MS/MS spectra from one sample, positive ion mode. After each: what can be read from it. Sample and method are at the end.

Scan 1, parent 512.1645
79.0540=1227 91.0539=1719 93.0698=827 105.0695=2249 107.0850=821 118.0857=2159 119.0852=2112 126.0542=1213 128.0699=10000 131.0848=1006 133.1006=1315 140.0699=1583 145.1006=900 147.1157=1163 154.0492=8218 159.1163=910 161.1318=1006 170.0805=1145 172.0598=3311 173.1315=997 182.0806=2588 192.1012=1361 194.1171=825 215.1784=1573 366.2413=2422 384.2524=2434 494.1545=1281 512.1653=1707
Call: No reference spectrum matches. Formula candidates: C25H26N3O9+ 0.43. Precursor loses H2O to 494.1545. By mass alone: 173.1315 C13H17+, 161.1318 C12H17+, 159.1163 C12H15+, 147.1157 C11H15+, 145.1006 C11H13+, 133.1006 C10H13+, 131.0848 C10H11+, 119.0852 C9H11+, 118.0857 C5H12NO2+, 107.0850 C8H11+, 105.0695 C8H9+, 93.0698 C7H9+, 91.0539 C7H7+, 79.0540 C6H7+. Possible markers: 91.0539 (benzyl or tropylium). Elutes at 15.6 min.

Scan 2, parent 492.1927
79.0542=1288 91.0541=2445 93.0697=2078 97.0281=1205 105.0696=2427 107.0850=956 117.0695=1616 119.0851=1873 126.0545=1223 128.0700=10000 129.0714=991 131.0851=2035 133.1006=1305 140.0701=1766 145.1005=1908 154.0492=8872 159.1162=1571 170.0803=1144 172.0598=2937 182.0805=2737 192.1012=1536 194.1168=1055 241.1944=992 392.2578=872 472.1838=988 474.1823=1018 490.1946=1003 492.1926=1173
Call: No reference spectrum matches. Formula candidates: C28H31NO5P+ 0.14. Precursor loses H2O to 474.1823. By mass alone: 159.1162 C12H15+, 145.1005 C11H13+, 133.1006 C10H13+, 131.0851 C10H11+, 119.0851 C9H11+, 117.0695 C9H9+, 107.0850 C8H11+, 105.0696 C8H9+, 97.0281 C5H5O2+, 93.0697 C7H9+, 91.0541 C7H7+, 79.0542 C6H7+. Possible markers: 91.0541 (benzyl or tropylium). Elutes at 15.8 min.

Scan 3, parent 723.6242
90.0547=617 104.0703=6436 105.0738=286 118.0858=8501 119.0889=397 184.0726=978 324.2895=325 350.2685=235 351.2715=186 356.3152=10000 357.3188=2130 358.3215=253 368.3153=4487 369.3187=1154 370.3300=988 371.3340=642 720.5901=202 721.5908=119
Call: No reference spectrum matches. No confident formula. By mass alone: 118.0858 C5H12NO2+, 104.0703 C4H10NO2+, 90.0547 C3H8NO2+. Elutes at 15.8 min.

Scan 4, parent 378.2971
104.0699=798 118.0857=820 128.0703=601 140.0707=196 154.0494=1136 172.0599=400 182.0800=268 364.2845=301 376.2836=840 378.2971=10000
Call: Composition C21H41NNaO3+; not identified further. Another ion of the same compound would help confirm this. Elutes at 15.8 min.

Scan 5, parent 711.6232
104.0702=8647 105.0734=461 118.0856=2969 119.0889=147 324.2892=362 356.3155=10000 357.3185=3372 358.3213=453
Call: Best ion formula, uncertain: C42H83N2O6+. Confidence 0.79. Elutes at 15.8 min.
Fragment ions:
- 356.3155 C21H42NO3+
- 118.0856 C5H12NO2+
- 104.0702 C4H10NO2+

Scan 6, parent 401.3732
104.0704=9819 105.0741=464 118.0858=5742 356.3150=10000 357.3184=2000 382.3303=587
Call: Best ion formula, uncertain: C23H49N2O3+. Confidence 0.66. Elutes at 15.9 min.
Fragment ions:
- 356.3150 C21H42NO3+ (loss of C2H7N)
- 118.0858 C5H12NO2+
- 104.0704 C4H10NO2+

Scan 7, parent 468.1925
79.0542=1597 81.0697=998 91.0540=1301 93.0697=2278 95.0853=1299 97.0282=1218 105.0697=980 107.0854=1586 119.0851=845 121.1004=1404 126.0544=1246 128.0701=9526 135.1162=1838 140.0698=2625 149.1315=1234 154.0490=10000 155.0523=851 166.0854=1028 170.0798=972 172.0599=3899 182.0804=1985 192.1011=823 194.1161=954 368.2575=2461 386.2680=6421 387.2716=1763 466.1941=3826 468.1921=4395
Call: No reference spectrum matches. No confident formula. By mass alone: 149.1315 C11H17+, 135.1162 C10H15+, 121.1004 C9H13+, 119.0851 C9H11+, 107.0854 C8H11+, 105.0697 C8H9+, 97.0282 C5H5O2+, 95.0853 C7H11+, 93.0697 C7H9+, 91.0540 C7H7+, 81.0697 C6H9+, 79.0542 C6H7+. Elutes at 16.0 min.

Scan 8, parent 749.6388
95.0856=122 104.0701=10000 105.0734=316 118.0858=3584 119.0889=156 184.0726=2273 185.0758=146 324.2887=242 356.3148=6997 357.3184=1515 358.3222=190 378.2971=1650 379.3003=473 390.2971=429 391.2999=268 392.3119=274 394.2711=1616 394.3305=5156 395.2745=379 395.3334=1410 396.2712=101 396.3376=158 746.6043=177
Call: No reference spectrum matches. No confident formula. By mass alone: 118.0858 C5H12NO2+, 104.0701 C4H10NO2+. Elutes at 16.0 min.

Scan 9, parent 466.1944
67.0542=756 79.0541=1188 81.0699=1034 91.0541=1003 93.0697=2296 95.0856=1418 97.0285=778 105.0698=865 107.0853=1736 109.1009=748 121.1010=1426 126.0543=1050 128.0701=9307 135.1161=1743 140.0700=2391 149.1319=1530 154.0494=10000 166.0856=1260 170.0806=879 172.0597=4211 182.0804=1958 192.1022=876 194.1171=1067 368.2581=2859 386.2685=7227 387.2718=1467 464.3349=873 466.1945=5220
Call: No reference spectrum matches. No confident formula. By mass alone: 154.0494 C7H8NO3+, 149.1319 C11H17+, 135.1161 C10H15+, 121.1010 C9H13+, 109.1009 C8H13+, 107.0853 C8H11+, 105.0698 C8H9+, 97.0285 C5H5O2+, 95.0856 C7H11+, 93.0697 C7H9+, 91.0541 C7H7+, 81.0699 C6H9+, 79.0541 C6H7+, 67.0542 C5H7+. Elutes at 16.0 min.

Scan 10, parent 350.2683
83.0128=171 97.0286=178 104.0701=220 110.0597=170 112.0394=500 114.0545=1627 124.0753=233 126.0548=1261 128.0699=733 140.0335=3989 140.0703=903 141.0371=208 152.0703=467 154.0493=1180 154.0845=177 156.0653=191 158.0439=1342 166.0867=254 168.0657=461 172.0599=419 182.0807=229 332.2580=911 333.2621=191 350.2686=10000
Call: Likely formula C21H35NO3 ([M+H]+, ion C21H36NO3+). Confidence 0.79. Elutes at 16.0 min.
Candidates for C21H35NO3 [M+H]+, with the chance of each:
- 10% CCCCCCC=CCCCCCCCC(O)=C1C(=O)CN(C)C1=O (in silico)
- 90% something else
Fragment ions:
- 350.2686 precursor
- 332.2580 C21H34NO2+ (loss of H2O)
- 182.0807 C9H12NO3+
- 168.0657 C8H10NO3+
- 156.0653 C7H10NO3+
- 154.0493 C7H8NO3+
- 152.0703 C8H10NO2+
- 140.0703 C7H10NO2+
- 140.0335 C6H6NO3+
- 128.0699 C6H10NO2+
- 126.0548 C6H8NO2+
- 124.0753 C7H10NO+
- 114.0545 C5H8NO2+
- 112.0394 C5H6NO2+
- 110.0597 C6H8NO+
- 104.0701 C4H10NO2+
- 97.0286 C5H5O2+
- 83.0128 C4H3O2+

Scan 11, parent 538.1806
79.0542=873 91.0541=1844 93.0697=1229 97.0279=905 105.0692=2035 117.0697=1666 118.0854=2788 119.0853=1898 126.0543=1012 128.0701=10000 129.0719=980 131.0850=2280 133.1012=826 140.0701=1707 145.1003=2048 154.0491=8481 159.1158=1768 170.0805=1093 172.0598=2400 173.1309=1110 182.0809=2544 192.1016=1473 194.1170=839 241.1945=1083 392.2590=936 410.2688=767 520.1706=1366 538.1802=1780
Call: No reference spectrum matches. Formula candidates: C27H28N3O9+ 0.25. Precursor loses H2O to 520.1706. By mass alone: 159.1158 C12H15+, 145.1003 C11H13+, 133.1012 C10H13+, 131.0850 C10H11+, 119.0853 C9H11+, 118.0854 C5H12NO2+, 117.0697 C9H9+, 105.0692 C8H9+, 93.0697 C7H9+, 91.0541 C7H7+, 79.0542 C6H7+. Possible markers: 91.0541 (benzyl or tropylium). Elutes at 16.1 min.

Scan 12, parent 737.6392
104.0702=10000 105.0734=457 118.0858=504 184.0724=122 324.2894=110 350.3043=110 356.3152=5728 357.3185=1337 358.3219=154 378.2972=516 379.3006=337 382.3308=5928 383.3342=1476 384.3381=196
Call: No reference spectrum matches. No confident formula. By mass alone: 118.0858 C5H12NO2+, 104.0702 C4H10NO2+. Elutes at 16.1 min.

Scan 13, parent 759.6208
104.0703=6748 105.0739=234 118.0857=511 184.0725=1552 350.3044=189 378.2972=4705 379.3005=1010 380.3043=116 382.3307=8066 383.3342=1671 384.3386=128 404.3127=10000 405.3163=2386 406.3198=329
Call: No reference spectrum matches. No confident formula. By mass alone: 118.0857 C5H12NO2+, 104.0703 C4H10NO2+. Elutes at 16.1 min.

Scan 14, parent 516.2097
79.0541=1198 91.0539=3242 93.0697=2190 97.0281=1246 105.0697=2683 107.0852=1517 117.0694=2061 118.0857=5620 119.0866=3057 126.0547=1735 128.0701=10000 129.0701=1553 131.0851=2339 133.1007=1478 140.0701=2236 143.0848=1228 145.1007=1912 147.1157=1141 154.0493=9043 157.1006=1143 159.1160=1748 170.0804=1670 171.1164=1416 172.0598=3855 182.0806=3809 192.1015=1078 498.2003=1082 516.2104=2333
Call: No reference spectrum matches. No confident formula. Precursor loses H2O to 498.2003. By mass alone: 171.1164 C13H15+, 159.1160 C12H15+, 157.1006 C12H13+, 147.1157 C11H15+, 145.1007 C11H13+, 143.0848 C11H11+, 133.1007 C10H13+, 131.0851 C10H11+, 129.0701 C10H9+, 126.0547 C6H8NO2+, 118.0857 C5H12NO2+, 117.0694 C9H9+, 107.0852 C8H11+, 105.0697 C8H9+, 97.0281 C5H5O2+, 93.0697 C7H9+, 91.0539 C7H7+, 79.0541 C6H7+. Possible markers: 91.0539 (benzyl or tropylium). Elutes at 16.2 min.

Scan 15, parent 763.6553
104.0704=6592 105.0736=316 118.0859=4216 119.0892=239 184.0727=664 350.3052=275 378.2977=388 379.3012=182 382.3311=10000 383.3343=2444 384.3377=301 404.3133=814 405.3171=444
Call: Best ion formula, uncertain: C46H87N2O6+. Confidence 0.79. Elutes at 16.2 min.
Fragment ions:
- 404.3133 C25H42NO3+
- 382.3311 C23H44NO3+
- 118.0859 C5H12NO2+
- 104.0704 C4H10NO2+

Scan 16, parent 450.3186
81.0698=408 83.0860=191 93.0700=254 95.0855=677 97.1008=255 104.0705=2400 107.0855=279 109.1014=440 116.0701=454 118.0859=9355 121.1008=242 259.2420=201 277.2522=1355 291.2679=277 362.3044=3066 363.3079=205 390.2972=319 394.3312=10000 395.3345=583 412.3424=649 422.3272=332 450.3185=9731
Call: Best ion formula, uncertain: C24H45NNaO5+. Another ion of the same compound would help confirm this. Confidence 0.51. Elutes at 16.2 min.
Fragment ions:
- 450.3185 precursor
- 362.3044 C23H40NO2+ (loss of CH5NaO3)
- 277.2522 C19H33O+
- 118.0859 C5H12NO2+
- 116.0701 C5H10NO2+
- 109.1014 C8H13+
- 104.0705 C4H10NO2+
- 95.0855 C7H11+
- 81.0698 C6H9+

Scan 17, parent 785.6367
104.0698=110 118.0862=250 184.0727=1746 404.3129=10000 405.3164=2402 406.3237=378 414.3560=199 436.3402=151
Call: Best ion formula, uncertain: C46H86N2NaO6+. Another ion of the same compound would help confirm this. Confidence 0.72. Elutes at 16.2 min.
Fragment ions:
- 184.0727 C10H11NNaO+

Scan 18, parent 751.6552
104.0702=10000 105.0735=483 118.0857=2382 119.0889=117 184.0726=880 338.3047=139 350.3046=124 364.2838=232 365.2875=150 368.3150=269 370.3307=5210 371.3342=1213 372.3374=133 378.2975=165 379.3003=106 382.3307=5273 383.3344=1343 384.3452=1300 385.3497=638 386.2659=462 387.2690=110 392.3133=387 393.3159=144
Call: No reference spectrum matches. No confident formula. By mass alone: 118.0857 C5H12NO2+, 104.0702 C4H10NO2+. Elutes at 16.3 min.

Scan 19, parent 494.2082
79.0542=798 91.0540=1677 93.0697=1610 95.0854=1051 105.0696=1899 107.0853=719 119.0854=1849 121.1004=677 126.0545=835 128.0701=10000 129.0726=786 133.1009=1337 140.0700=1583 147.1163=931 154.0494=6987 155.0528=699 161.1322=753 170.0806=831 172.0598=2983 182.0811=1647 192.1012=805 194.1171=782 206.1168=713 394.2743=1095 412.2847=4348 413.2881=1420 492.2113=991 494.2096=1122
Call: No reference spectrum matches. No confident formula. By mass alone: 161.1322 C12H17+, 147.1163 C11H15+, 133.1009 C10H13+, 121.1004 C9H13+, 119.0854 C9H11+, 107.0853 C8H11+, 105.0696 C8H9+, 95.0854 C7H11+, 93.0697 C7H9+, 91.0540 C7H7+, 79.0542 C6H7+. Possible markers: 91.0540 (benzyl or tropylium). Elutes at 16.4 min.

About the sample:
Sample origin: Melophlus (sponge)
Method: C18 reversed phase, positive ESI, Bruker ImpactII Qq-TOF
Material: frozen sponge tissue
Extract: dichloromethane-methanol (1:1)
Setting: Guam
Study: Mass spec data for marine sponges of disparate phylogeny
